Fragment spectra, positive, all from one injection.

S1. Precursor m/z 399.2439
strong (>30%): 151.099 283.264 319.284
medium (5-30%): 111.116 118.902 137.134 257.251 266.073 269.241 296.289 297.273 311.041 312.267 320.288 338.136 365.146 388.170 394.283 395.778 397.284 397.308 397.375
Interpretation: Tentative composition C18H39O7S+. Another ion of the same compound would help confirm this. Some main peaks are unassigned, so the spectrum may be mixed. Retention 6.3 min.

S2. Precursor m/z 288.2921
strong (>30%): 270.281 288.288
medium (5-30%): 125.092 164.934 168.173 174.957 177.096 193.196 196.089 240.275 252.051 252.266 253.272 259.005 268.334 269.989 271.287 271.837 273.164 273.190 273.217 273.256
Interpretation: Tentative composition C17H38NO2+. This scan alone may not settle the call. Some main peaks are unassigned, so the spectrum may be mixed. Retention 5.4 min.

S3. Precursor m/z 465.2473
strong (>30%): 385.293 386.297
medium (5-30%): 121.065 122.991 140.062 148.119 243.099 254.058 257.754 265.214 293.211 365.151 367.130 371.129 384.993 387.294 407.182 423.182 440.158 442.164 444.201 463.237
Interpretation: Tentative composition C20H42NaO8S+. Another ion of the same compound would help confirm this. Retention 6.4 min.
Peak formulas, by exact mass: m/z 385.293 C20H42NaO5+ (loss of SO3) | m/z 121.065 C8H9O+

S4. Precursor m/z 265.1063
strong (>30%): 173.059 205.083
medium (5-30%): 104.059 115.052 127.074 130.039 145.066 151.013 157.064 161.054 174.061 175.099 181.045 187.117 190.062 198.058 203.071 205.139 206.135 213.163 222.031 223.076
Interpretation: Tentative composition C14H17O5+. Some main peaks are unassigned, so the spectrum may be mixed. Retention 3.7 min.

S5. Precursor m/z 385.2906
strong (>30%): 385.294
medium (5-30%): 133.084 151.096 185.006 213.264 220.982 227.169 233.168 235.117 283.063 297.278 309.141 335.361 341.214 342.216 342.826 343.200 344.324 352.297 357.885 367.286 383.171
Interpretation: Tentative composition C20H42NaO5+. Another ion of the same compound would help confirm this. Retention 6.7 min.

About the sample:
Organism: Homo sapiens
Acquired on: maXis
Sample metadata: material: skin swab; clinical group: healthy; method: electrospray ionization (positive), C18 reverse phase, maXis Impact; extract: ethanol-water (1:1)
Data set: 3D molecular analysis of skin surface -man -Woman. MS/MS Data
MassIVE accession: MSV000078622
